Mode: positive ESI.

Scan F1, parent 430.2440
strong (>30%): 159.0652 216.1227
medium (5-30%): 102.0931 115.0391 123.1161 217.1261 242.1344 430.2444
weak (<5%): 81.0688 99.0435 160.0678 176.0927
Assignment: [M+H]+ of C21H35NO8, probably COC(=O)CCC(=O)OCCN1C(C)(C)CC(OC(=O)CCC(=O)OC)CC1(C)C. tR 3.5 min.
Candidates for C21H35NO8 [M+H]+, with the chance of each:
  0.78 COC(=O)CCC(=O)OCCN1C(C)(C)CC(OC(=O)CCC(=O)OC)CC1(C)C
  0.22 none of these
Assigned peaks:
  m/z 99.0435 C5H7O2+
  m/z 115.0391 C5H7O3+ (*C(=O)CCC(=O)OC)
  m/z 123.1161 C9H15+
  m/z 159.0652 C7H11O4+ (*CCOC(=O)CCC(=O)OC)
  m/z 176.0927 C7H14NO4+
  m/z 216.1227 C10H18NO4+
  m/z 430.2444 C21H36NO8+ (precursor)

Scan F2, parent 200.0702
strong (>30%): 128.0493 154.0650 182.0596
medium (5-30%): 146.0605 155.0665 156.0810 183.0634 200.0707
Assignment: [M+H]+ of C12H9NO2, probably 3-quinolin-2-ylprop-2-enoic acid, O=C(O)C=Cc1ccc2ccccc2n1. tR 3.5 min.
Candidates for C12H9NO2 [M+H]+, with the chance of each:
  0.74 3-quinolin-2-ylprop-2-enoic acid, O=C(O)C=Cc1ccc2ccccc2n1
  0.26 none of these
Assigned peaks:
  m/z 128.0493 C9H6N+ (*c1ccc2ccccc2n1)
  m/z 146.0605 C9H8NO+ (loss of C3H2O)
  m/z 154.0650 C11H8N+ (loss of CH2O2)
  m/z 156.0810 C11H10N+ (loss of CO2)
  m/z 182.0596 C12H8NO+ (loss of H2O)
  m/z 200.0707 C12H10NO2+ (precursor)

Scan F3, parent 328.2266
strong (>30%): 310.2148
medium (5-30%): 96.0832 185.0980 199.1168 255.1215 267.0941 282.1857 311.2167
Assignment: Neutral losses: H2O to 310.2148. Tentative formulas, best first: C21H30NO2+ (42% of fragment height). Top candidate: [M+H]+ of C21H29NO2. Assuming C21H30NO2+: fragment formulas: 310.2148 C21H28NO+, 282.1857 C19H24NO+. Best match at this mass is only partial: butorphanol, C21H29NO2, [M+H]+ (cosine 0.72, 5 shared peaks). tR 3.7 min.

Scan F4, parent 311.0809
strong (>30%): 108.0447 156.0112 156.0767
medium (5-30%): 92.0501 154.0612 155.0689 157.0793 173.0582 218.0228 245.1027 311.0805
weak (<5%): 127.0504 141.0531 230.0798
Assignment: [M+H]+ of C12H14N4O4S, probably Sulfadimethoxine, COc1cc(NS(=O)(=O)c2ccc(N)cc2)nc(OC)n1. tR 3.9 min.
Candidates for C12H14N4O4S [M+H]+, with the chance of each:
  0.79 Sulfadimethoxine, COc1cc(NS(=O)(=O)c2ccc(N)cc2)nc(OC)n1
  0.09 sulphamoprine, COc1cc(OC)nc(NS(=O)(=O)c2ccc(N)cc2)n1
  0.05 Sulfadoxine, COc1ncnc(NS(=O)(=O)c2ccc(N)cc2)c1OC
  0.07 none of these
Assigned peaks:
  m/z 92.0501 C6H6N+ (*c1ccc(N)cc1)
  m/z 108.0447 C6H6NO+
  m/z 154.0612 C6H8N3O2+ (*Nc1cc(OC)nc(OC)n1)
  m/z 156.0112 C6H6NO2S+ (*S(=O)(=O)c1ccc(N)cc1)
  m/z 156.0767 C6H10N3O2+ (*Nc1cc(OC)nc(OC)n1)
  m/z 218.0228 C6H8N3O4S+ (*S(=O)(=O)Nc1cc(OC)nc(OC)n1)
  m/z 245.1027 C12H13N4O2+ (loss of H2O2S)
  m/z 311.0805 C12H15N4O4S+ (precursor)

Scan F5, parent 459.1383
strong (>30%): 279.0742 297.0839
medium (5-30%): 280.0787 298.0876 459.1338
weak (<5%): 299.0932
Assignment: Neutral losses: C6H10O5 to 297.0839, C6H12O6 to 279.0742. Tentative formulas, best first: C20H24N2NaO9+ (100% of fragment height). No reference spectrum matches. tR 4.4 min.

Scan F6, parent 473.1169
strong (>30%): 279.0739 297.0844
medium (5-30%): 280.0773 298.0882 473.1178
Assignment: Likely formula C20H19F3N2O8 ([M+H]+, ion C20H20F3N2O8+). tR 4.5 min.
Assigned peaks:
  m/z 297.0844 C14H12F3N2O2+ (loss of C6H8O6)
  m/z 473.1178 C20H20F3N2O8+ (precursor)

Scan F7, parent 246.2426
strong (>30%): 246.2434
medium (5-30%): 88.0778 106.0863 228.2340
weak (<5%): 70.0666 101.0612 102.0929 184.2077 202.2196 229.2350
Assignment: Composition C14H32NO2+; not identified further. A better scan would help confirm this. tR 4.6 min.

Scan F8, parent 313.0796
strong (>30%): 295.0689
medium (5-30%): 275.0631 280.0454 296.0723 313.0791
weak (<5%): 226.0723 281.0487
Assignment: [M+H]+ of C14H11F3N2O3, probably 5-Hydroxyflunixin, Cc1c(Nc2ncc(O)cc2C(=O)O)cccc1C(F)(F)F. tR 4.7 min.
Candidates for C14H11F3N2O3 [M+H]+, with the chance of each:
  0.90 5-Hydroxyflunixin, Cc1c(Nc2ncc(O)cc2C(=O)O)cccc1C(F)(F)F
  0.10 none of these
Assigned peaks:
  m/z 280.0454 C13H7F3N2O2+•
  m/z 295.0689 C14H10F3N2O2+ (loss of H2O)
  m/z 313.0791 C14H12F3N2O3+ (precursor)

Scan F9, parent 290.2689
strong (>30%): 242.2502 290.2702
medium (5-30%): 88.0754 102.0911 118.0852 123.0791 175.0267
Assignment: Ion formula probably C16H36NO3+. tR 5.3 min.

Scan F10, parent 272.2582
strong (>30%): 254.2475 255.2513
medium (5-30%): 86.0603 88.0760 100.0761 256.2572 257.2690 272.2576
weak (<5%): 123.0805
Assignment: Likely formula C16H33NO2 ([M+H]+, ion C16H34NO2+). tR 5.4 min.
Candidates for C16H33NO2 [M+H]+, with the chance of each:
  0.11 CCCCCCCCCCCCN1CCOC(O)C1 (in silico)
  0.89 none of these
Assigned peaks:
  m/z 86.0603 C4H8NO+ (loss of C12H26O)
  m/z 88.0760 C4H10NO+ (loss of C12H24O)
  m/z 100.0761 C5H10NO+ (loss of C11H24O)
  m/z 123.0805 C8H11O+ (loss of C8H23NO)
  m/z 254.2475 C16H32NO+ (loss of H2O)
  m/z 272.2576 C16H34NO2+ (precursor)

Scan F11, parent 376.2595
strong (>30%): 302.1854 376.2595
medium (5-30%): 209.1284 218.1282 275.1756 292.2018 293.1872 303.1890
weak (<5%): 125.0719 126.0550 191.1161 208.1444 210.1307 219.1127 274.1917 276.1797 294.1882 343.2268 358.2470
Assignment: [M+H]+ of C21H33N3O3, probably CC(C)(C)C(=O)Nc1cc(NC(=O)C(C)(C)C)cc(NC(=O)C(C)(C)C)c1. tR 5.5 min.
Candidates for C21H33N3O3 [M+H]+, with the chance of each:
  0.71 CC(C)(C)C(=O)Nc1cc(NC(=O)C(C)(C)C)cc(NC(=O)C(C)(C)C)c1
  0.29 none of these
Assigned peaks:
  m/z 125.0719 C6H9N2O+
  m/z 126.0550 C6H8NO2+
  m/z 208.1444 C11H18N3O+ (loss of C10H16O2)
  m/z 209.1284 C11H17N2O2+ (loss of C10H17NO)
  m/z 218.1282 C12H16N3O+ (loss of C9H18O2)
  m/z 219.1127 C12H15N2O2+ (loss of C9H19NO)
  m/z 275.1756 C16H23N2O2+ (*c1cc(NC(=O)C(C)(C)C)cc(NC(=O)C(C)(C)C)c1)
  m/z 292.2018 C16H26N3O2+ (*Nc1cc(NC(=O)C(C)(C)C)cc(NC(=O)C(C)(C)C)c1)
  m/z 293.1872 C16H25N2O3+ (loss of C5H9N)
  m/z 302.1854 C17H24N3O2+ (loss of C4H10O)
  m/z 358.2470 C21H32N3O2+ (loss of H2O)
  m/z 376.2595 C21H34N3O3+ (precursor)

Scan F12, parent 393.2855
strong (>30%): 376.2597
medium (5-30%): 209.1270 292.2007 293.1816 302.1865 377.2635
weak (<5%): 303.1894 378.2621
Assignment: [M+NH4]+ of C21H33N3O3; best candidate, uncertain: CC(C)(C)C(=O)Nc1cc(NC(=O)C(C)(C)C)cc(NC(=O)C(C)(C)C)c1. tR 5.5 min.
Candidates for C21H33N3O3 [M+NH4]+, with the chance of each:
  0.67 CC(C)(C)C(=O)Nc1cc(NC(=O)C(C)(C)C)cc(NC(=O)C(C)(C)C)c1
  0.05 N-[3,5-bis(2-methylbutanoylamino)phenyl]-2-methylbutanamide, CCC(C)C(=O)Nc1cc(NC(=O)C(C)CC)cc(NC(=O)C(C)CC)c1
  0.28 none of these
Assigned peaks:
  m/z 209.1270 C11H17N2O2+ (loss of C10H20N2O)
  m/z 292.2007 C16H26N3O2+ (loss of C5H11NO)
  m/z 302.1865 C19H26O3+•
  m/z 376.2597 C21H34N3O3+ (loss of NH3)

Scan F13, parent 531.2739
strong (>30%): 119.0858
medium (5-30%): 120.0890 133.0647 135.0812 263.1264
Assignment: Low-mass fragments fit 135.0812 C9H11O+, 119.0858 C9H11+. Tentative formulas, best first: C25H43N2O8S+ (94% of fragment height). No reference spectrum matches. tR 5.8 min.

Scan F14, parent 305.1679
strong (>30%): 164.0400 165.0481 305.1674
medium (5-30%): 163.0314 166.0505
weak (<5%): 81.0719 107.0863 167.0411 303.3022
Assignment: Tentative formulas, best first: C17H25N2OS+ (71% of fragment height). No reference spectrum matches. tR 5.9 min.

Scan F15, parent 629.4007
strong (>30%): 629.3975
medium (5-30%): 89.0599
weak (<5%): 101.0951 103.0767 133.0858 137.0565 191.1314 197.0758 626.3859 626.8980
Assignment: Ion formula probably C35H58NaO8+. A better scan would help confirm this. tR 6.5 min.
Assigned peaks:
  m/z 101.0951 C6H13O+
  m/z 137.0565 C6H10NaO2+
  m/z 629.3975 C35H58NaO8+ (precursor)

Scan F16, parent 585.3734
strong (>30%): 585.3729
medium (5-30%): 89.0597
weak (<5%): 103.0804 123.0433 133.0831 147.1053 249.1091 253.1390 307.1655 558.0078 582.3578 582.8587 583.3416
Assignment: Ion formula probably C28H58O10P+. A better scan would help confirm this. tR 6.5 min.

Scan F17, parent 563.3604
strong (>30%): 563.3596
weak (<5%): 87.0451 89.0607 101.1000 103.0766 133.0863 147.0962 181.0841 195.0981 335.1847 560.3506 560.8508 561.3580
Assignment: Ion formula probably C32H51O8+. A better scan would help confirm this. tR 6.6 min.

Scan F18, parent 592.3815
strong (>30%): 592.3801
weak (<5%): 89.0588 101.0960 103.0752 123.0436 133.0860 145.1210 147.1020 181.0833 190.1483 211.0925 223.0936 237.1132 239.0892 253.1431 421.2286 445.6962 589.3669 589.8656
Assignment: Low-mass fragments fit 147.1020 C7H15O3+, 89.0588 C4H9O2+. Commonly read as 89.0588 (polyethylene glycol unit), though other structures fit. No confident formula. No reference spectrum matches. tR 6.7 min.

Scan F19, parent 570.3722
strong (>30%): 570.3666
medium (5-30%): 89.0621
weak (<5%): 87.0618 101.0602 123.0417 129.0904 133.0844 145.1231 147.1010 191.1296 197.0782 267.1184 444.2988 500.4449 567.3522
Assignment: Low-mass fragments fit 145.1231 C8H17O2+, 101.0602 C5H9O2+. No confident formula. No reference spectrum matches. tR 6.8 min.

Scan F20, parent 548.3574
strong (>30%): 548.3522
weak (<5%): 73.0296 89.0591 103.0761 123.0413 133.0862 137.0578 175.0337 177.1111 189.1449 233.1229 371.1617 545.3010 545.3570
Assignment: Ion formula probably C24H55NO10P+. A better scan would help confirm this. tR 6.8 min.

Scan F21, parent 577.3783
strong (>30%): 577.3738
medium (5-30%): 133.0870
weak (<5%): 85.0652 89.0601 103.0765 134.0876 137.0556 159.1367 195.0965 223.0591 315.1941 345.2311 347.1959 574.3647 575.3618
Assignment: Low-mass fragments fit 89.0601 C4H9O2+, 85.0652 C5H9O+. Commonly read as 89.0601 (polyethylene glycol unit), though other structures fit. No confident formula. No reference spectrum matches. tR 7.0 min.

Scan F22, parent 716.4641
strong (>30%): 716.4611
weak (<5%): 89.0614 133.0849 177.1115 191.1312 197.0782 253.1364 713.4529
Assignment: Ion formula probably C34H70NO12S+. A better scan would help confirm this. tR 7.0 min.

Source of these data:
Sample origin: Ceratotherium simum simum
Instrument: maXis
Preparation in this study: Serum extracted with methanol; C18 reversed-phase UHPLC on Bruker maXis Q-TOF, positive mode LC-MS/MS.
Sample metadata: material: serum; extract: methanol; treatment: undigested
Dataset: SD Zoo - Rhino serum - 2020
